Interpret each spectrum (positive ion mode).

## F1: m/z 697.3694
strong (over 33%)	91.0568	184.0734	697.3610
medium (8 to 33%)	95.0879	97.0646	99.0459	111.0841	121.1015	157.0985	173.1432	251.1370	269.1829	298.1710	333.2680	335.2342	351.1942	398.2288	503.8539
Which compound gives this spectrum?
Low-mass fragments fit 97.0646 C6H9O+. No confident formula. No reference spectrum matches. tR 8.4 min.

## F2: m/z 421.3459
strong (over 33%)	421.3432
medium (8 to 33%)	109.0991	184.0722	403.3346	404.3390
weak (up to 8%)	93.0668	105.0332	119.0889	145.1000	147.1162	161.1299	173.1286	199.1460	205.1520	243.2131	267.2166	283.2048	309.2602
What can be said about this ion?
Precursor loses H2O to 403.3346. Low-mass fragments fit 147.1162 C11H15+, 145.1000 C11H13+. No confident formula. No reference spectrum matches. tR 8.8 min.

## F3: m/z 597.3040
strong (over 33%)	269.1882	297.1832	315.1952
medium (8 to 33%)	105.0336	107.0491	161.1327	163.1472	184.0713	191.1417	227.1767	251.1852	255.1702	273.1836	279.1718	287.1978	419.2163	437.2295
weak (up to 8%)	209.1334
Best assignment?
Ion formula probably C34H45O9+. tR 8.5 min.
Assigned peaks: 105.0336 C7H5O+; 107.0491 C7H7O+; 163.1472 C12H19+; 184.0713 C9H12O4+•; 191.1417 C13H19O+; 269.1882 C19H25O+; 273.1836 C18H25O2+; 279.1718 C20H23O+; 287.1978 C19H27O2+; 297.1832 C20H25O2+; 437.2295 C27H33O5+

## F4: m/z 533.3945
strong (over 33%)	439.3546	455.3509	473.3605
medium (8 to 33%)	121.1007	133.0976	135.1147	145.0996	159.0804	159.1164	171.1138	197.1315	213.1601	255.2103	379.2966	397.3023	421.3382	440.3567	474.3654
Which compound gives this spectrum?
Low-mass fragments fit 159.1164 C12H15+, 145.0996 C11H13+. Ranked ion formulas (unconfirmed): C31H53N2O5+ (68% of fragment height). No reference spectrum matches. tR 8.1 min.

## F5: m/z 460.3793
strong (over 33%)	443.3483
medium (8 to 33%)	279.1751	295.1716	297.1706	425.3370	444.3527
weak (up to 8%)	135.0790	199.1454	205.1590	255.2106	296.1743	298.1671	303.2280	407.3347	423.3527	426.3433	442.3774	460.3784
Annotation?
Ranked ion formulas (unconfirmed): C29H50NO3+ (32% of fragment height). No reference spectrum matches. tR 8.8 min.

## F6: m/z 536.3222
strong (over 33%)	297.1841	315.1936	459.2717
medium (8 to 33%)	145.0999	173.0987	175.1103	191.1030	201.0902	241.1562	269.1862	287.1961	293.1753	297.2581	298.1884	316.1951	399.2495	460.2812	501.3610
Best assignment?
Low-mass fragments fit 145.0999 C11H13+. No confident formula. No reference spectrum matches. tR 8.3 min.

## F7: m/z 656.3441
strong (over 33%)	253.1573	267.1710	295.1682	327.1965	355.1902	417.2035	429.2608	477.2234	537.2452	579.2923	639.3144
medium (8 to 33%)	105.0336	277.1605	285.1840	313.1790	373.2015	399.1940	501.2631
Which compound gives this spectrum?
Precursor loses NH3 to 639.3144. No confident formula. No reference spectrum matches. tR 8.6 min.

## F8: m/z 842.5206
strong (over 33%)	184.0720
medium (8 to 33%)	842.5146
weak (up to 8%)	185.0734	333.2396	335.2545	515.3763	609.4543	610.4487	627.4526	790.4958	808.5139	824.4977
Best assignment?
Ion formula probably C44H77NO12P+. tR 8.5 min.
Assigned peaks: 184.0720 C5H15NO4P+; 335.2545 C21H35O3+; 842.5146 C44H77NO12P+ (precursor)
Candidates for C44H76NO12P [M+H]+, with the chance of each: 0.13 CCCCCC(O)C=CC1C(O)CC(O)C1CC=CCC(=O)OCC(COP(=O)([O-])OCC[N+](C)(C)C)OC(=O)CCCCCCCCc1oc(CCC)c(C)c1C; 0.11 CCCCCC(O)C=CC1C(O)CC(O)C1CC=CCC(=O)OC(COC(=O)CCCCCCCCc1oc(CCC)c(C)c1C)COP(=O)([O-])OCC[N+](C)(C)C; 0.76 other

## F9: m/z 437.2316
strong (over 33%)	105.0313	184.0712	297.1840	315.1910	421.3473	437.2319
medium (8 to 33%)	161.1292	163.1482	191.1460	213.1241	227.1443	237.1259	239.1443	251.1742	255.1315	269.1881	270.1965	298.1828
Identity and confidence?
No confident formula. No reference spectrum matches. tR 8.5 min.

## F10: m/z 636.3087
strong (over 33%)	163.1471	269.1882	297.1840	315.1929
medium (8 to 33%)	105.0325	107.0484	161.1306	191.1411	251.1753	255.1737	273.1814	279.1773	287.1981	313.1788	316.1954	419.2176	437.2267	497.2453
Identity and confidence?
Low-mass fragments fit 163.1471 C12H19+, 107.0484 C7H7O+. No confident formula. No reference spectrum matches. tR 8.4 min.

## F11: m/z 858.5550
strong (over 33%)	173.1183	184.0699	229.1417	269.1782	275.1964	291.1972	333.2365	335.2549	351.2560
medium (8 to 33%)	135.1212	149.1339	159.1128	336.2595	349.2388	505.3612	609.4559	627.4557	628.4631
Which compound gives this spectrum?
No confident formula. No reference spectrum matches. tR 8.7 min.

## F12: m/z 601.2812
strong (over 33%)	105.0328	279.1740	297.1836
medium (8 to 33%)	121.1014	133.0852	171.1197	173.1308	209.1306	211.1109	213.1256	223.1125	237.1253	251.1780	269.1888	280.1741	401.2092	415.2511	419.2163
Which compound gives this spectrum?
Low-mass fragments fit 173.1308 C13H17+, 133.0852 C6H13O3+. No confident formula. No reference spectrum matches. tR 8.4 min.

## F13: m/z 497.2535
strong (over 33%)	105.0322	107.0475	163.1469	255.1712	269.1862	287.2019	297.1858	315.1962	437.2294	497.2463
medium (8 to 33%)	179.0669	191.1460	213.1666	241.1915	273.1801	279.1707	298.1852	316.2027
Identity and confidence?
Composition C29H37O7+; not identified further. This scan alone may not settle the call. tR 8.8 min.

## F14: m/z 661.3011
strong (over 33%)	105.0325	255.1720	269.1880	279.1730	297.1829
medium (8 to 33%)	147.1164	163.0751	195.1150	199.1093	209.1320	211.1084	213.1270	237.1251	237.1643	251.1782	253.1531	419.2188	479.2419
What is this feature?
Low-mass fragments fit 147.1164 C11H15+. No confident formula. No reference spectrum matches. tR 8.1 min.

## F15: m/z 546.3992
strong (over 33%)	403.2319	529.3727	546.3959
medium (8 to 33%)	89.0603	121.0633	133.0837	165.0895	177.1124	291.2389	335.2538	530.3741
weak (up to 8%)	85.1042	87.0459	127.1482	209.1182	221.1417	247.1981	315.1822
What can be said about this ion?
Ion formula probably C29H56NO8+. tR 8.1 min.

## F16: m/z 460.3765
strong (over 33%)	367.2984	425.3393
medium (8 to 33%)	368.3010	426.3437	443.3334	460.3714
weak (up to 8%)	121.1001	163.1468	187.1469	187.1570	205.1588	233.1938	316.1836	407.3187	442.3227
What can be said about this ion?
Ranked ion formulas (unconfirmed): C29H50NO3+ (46% of fragment height). The first would be C29H49NO3 as [M+H]+. Assuming C29H50NO3+: main product ions: 425.3393 C29H45O2+, 367.2984 C26H39O+. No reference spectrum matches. tR 8.0 min.

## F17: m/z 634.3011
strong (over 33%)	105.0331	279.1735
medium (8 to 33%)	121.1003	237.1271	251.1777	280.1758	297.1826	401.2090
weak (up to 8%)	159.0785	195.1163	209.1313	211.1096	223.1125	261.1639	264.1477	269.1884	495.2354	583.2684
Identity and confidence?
Ion formula probably C37H40N5O5+. tR 8.5 min.
Assigned peaks: 105.0331 C7H5O+; 195.1163 C15H15+; 209.1313 C16H17+; 211.1096 C15H15O+; 251.1777 C19H23+; 279.1735 C20H23O+; 297.1826 C20H25O2+; 401.2090 C27H29O3+

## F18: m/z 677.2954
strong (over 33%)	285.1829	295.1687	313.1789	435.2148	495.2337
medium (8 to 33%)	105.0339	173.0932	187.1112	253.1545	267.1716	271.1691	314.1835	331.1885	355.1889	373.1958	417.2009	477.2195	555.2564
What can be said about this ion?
C38H45O11+; most likely C38H44O11 as [M+H]+. No structure assigned. tR 8.2 min.
Assigned peaks: 187.1112 C13H15O+; 267.1716 C19H23O+; 285.1829 C19H25O2+; 295.1687 C20H23O2+; 313.1789 C20H25O3+; 331.1885 C20H27O4+; 355.1889 C22H27O4+; 435.2148 C27H31O5+; 495.2337 C29H35O7+; 555.2564 C31H39O9+

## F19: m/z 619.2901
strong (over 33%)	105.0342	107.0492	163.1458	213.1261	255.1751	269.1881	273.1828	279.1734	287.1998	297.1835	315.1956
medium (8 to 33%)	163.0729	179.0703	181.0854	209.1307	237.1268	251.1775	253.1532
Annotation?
No confident formula. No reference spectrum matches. tR 8.7 min.

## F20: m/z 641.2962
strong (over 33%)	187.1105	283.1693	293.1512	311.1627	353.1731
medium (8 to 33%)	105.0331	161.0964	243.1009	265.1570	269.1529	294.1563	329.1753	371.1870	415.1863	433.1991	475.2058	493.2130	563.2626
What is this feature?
Ion formula probably C35H45O11+. tR 8.1 min.
Assigned peaks: 105.0331 C7H5O+; 187.1105 C13H15O+; 243.1009 C15H15O3+; 265.1570 C19H21O+; 269.1529 C18H21O2+; 293.1512 C20H21O2+; 311.1627 C20H23O3+; 353.1731 C22H25O4+; 415.1863 C27H27O4+; 433.1991 C27H29O5+; 563.2626 C33H39O8+

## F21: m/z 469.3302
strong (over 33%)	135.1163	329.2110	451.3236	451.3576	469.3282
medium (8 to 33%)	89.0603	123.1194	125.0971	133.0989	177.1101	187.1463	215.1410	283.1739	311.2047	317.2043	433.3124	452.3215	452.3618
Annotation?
Ion formula probably C30H45O4+. tR 8.7 min.

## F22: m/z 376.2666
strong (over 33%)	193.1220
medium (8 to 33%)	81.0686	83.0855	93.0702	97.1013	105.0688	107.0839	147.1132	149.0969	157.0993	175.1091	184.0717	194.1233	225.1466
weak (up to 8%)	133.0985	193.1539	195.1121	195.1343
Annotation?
Low-mass fragments fit 105.0688 C8H9+, 83.0855 C6H11+. No confident formula. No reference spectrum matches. tR 8.2 min.

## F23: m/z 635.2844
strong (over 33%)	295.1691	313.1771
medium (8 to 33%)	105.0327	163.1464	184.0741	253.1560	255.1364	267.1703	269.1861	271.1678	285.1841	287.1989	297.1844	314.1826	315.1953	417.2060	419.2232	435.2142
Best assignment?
Ion formula probably C36H43O10+. tR 8.4 min.
Assigned peaks: 105.0327 C7H5O+; 163.1464 C12H19+; 253.1560 C18H21O+; 255.1364 C17H19O2+; 271.1678 C18H23O2+; 285.1841 C19H25O2+; 287.1989 C19H27O2+; 297.1844 C20H25O2+; 313.1771 C20H25O3+; 419.2232 C20H35O9+; 435.2142 C27H31O5+

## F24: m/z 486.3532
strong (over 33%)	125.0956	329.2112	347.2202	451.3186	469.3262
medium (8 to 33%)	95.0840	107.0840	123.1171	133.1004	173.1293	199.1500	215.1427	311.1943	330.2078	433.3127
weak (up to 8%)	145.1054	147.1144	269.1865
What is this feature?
Low-mass fragments fit 133.1004 C10H13+, 125.0956 C8H13O+. No confident formula. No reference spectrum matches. tR 8.7 min.

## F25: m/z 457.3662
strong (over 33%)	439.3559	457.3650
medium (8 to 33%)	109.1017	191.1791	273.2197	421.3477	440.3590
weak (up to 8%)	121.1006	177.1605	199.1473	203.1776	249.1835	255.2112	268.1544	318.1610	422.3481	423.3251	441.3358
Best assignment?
Ion formula probably C30H49O3+. Another ion of the same compound would help confirm this. tR 8.6 min.
Assigned peaks: 191.1791 C14H23+; 199.1473 C15H19+; 203.1776 C15H23+; 249.1835 C16H25O2+; 273.2197 C19H29O+; 439.3559 C30H47O2+; 457.3650 C30H49O3+ (precursor)

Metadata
Sample origin: Euphorbia acanthothamnos
Instrument: maXis
Preparation in this study: Frozen whole plants ground, extracted with ethyl acetate then acetonitrile under sonication, redissolved at 10 mg/ml in methanol/acetonitrile 3:7 with ammonium formate; qTOF maXis II, ESI positive, reverse phase C18.
Study design: Pooled ethyl acetate extracts of 43 Euphorbia species from a botanical garden greenhouse were profiled by LC-MS/MS to compare specialized metabolite diversity across species and subgeneric clades. The design is a species survey with one pooled extract per species.
Setting: botanical garden greenhouse
Material: whole plant, pooled specimens
Extract: ethyl acetate then acetonitrile
Method: LC-MS/MS reverse phase C18, ESI positive, qTOF maXis II
Title: Metabolomic profiles of 43 Euphorbia species
MassIVE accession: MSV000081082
